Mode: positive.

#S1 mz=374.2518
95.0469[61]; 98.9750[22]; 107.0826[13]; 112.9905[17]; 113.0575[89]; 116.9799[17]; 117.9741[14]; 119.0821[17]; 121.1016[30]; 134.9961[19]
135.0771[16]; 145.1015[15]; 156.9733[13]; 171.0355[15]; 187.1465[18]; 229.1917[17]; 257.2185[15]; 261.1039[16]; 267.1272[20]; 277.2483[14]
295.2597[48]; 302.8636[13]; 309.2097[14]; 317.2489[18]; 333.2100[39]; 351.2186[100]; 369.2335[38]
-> Best ion formula, uncertain: C19H36NO6+. This scan alone may not settle the call. Some main peaks are unassigned, so the spectrum may be mixed. Retention time: 572 s.

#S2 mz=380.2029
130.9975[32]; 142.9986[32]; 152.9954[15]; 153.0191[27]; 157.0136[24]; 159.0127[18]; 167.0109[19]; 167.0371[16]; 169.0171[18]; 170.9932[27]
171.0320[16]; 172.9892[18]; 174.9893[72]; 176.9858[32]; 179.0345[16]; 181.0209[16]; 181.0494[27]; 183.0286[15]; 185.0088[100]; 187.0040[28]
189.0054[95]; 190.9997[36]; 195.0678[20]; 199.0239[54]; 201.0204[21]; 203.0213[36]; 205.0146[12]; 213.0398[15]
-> Likely metal adduct ion. Estimated probability 0.60. Retention time: 617 s.

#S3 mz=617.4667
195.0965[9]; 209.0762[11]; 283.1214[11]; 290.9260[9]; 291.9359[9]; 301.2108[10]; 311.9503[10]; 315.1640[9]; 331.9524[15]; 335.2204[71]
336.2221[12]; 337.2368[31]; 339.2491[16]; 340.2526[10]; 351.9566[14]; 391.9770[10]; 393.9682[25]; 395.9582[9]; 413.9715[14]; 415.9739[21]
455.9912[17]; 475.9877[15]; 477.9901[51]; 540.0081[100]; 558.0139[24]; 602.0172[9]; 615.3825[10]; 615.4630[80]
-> Best ion formula, uncertain: C36H64NaO6+. What was isolated is the M+2 isotope of that ion. Retention time: 684 s.

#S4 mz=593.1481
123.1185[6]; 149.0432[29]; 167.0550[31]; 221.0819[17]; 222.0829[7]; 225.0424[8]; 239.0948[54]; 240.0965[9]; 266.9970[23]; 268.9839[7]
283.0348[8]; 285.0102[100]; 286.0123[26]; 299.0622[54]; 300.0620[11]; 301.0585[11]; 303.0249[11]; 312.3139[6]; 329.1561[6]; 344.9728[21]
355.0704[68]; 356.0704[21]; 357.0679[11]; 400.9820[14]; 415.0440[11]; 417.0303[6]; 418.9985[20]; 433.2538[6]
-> Likely siloxane background ion. Estimated probability 0.95. Retention time: 688 s.

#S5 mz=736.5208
109.1017[47] C8H13+; 124.0823[37]; 184.0703[72]; 279.1285[42]; 282.2753[100]; 300.2779[42]; 306.2769[42] C20H36NO+; 343.2190[43]; 360.0113[36]; 554.5153[72] C34H68NO4+ (loss of C8H7O3P)
555.5295[40]; 599.4983[55]
-> Best ion formula, uncertain: C42H75NO7P+. This scan alone may not settle the call. Estimated probability 0.64. Retention time: 737 s.

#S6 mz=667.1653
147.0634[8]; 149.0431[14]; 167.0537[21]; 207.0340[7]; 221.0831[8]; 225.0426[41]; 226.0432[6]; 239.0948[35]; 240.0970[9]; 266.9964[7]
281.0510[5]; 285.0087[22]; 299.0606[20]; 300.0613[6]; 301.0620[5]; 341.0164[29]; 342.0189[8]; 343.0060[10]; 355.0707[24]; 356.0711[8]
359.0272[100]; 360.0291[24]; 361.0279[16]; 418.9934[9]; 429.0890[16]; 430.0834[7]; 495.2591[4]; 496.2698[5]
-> Likely siloxane background ion. Estimated probability 0.95. Retention time: 755 s.

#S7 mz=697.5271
85.0291[13] C4H5O2+; 99.0779[12]; 121.0998[25] C9H13+; 131.0478[11] C9H7O+; 148.9971[13]; 163.1491[15] C12H19+; 184.0776[20]; 229.1579[11] C16H21O+; 237.1081[12]; 323.2560[100] C20H35O3+
397.2725[20]; 401.2615[32]; 414.3044[22]; 415.2522[26]; 471.1380[11]; 573.4777[15] C33H65O7+ (loss of C7H8O2); 639.3730[13]
-> Best ion formula, uncertain: C40H73O9+. This ion alone may not settle the call. Estimated probability 0.64. Retention time: 797 s.

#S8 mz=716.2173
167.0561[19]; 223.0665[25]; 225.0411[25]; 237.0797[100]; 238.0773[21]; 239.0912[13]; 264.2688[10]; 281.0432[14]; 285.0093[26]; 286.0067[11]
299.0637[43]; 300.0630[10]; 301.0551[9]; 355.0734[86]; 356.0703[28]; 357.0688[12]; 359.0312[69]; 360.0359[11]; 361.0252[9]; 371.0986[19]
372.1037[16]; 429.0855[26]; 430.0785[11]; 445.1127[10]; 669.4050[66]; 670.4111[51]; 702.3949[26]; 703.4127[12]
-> Likely siloxane background ion. Estimated probability 0.95. Retention time: 844 s.

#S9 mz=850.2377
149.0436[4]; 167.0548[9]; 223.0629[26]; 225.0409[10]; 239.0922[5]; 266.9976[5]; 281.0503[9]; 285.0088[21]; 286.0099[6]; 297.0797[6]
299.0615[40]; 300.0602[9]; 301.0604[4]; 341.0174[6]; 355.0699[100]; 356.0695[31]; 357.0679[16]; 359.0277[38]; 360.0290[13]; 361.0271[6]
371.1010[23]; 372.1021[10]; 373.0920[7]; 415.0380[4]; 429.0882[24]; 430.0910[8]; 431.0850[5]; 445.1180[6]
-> Likely siloxane background ion. Estimated probability 0.95. Retention time: 859 s.

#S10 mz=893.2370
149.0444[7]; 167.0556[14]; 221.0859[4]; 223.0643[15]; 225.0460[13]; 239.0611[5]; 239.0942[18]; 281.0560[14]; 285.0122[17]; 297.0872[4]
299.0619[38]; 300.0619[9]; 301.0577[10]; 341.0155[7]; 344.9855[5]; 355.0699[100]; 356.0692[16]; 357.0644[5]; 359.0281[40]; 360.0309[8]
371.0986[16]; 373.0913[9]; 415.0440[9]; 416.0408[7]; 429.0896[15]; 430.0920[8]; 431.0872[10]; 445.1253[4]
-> Likely siloxane background ion. Estimated probability 0.95. Retention time: 860 s.

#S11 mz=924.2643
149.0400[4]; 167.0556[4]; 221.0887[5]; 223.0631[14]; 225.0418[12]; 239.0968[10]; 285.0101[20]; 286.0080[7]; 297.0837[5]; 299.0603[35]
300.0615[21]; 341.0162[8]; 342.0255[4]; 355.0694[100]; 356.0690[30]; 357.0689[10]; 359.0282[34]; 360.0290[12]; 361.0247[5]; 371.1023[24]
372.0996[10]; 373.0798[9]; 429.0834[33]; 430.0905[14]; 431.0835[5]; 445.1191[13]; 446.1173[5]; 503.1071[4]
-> Likely siloxane background ion. Estimated probability 0.95. Retention time: 904 s.

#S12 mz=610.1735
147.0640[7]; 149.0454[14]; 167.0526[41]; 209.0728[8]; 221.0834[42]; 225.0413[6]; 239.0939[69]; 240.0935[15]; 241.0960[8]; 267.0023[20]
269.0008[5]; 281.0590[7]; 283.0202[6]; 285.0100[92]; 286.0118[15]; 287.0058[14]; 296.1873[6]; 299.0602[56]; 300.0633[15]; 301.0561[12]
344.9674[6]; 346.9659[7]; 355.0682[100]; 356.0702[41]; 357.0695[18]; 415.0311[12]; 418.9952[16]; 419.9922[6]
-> Likely siloxane background ion. Estimated probability 0.95. Retention time: 921 s.

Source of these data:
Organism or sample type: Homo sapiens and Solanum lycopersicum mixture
Mass spectrometer: maXis
Preparation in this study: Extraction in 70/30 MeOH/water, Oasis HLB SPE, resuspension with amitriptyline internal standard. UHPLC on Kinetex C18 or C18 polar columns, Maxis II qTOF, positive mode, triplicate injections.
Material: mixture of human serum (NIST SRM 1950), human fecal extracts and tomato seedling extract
Serum percent: 75
Extract: 70/30 methanol/water, SPE Oasis HLB
Dataset: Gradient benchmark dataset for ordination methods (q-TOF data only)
